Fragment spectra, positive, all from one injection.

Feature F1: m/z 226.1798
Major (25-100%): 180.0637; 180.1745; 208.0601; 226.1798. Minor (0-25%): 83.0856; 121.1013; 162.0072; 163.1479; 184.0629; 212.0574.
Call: The ion is C13H24NO2+. This scan alone may not settle the call. Retention 206 s.

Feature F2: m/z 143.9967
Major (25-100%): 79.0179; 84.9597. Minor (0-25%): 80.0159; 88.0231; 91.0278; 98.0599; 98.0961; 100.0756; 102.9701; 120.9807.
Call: Likely calcium adduct ion: CaC3H6NO3+. Retention 202 s.

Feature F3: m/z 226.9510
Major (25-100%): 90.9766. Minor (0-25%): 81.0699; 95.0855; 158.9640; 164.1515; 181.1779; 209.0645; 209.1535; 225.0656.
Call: Likely salt cluster ion: C3H3O6Na4+. Retention 204 s.

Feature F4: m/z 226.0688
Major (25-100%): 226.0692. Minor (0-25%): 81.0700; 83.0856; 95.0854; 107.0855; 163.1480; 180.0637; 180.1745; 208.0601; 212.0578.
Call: Tentative composition C13H9N2O2+. What was isolated is the M+1 isotope of that ion. Retention 204 s.

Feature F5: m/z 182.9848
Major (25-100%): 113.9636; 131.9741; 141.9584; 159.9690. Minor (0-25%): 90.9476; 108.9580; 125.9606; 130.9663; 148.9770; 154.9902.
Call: Likely inorganic or metal-containing ion. Retention 214 s.

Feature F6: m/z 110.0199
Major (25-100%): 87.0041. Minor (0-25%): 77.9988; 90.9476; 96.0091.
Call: Likely magnesium adduct ion: MgC2H4N3O+. Retention 216 s.

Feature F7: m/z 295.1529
Major (25-100%): 129.0908 [C7H13O2+]; 167.0702 [C9H11O3+]. Minor (0-25%): 90.9765; 111.0803 [C7H11O+]; 113.0594; 121.0646 [C8H9O+]; 155.0701 [C8H11O3+]; 158.9640; 225.1119 [C12H17O4+ loss of C4H6O]; 253.1427.
Call: Ion C16H23O5+, likely [M+H]+ of C16H22O5; structure open. This scan alone may not settle the call. Retention 207 s.

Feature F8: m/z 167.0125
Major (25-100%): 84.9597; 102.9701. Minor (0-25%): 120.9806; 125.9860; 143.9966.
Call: Likely inorganic or metal-containing ion. Retention 206 s.

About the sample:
Source: Homo sapiens
Mass spectrometer: Q Exactive
Material: tooth powder
Clinical group: no disease reported
Extract: methanol-water (1:1)
Method: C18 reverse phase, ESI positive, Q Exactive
Dataset: phase2 1000 teeth
MassIVE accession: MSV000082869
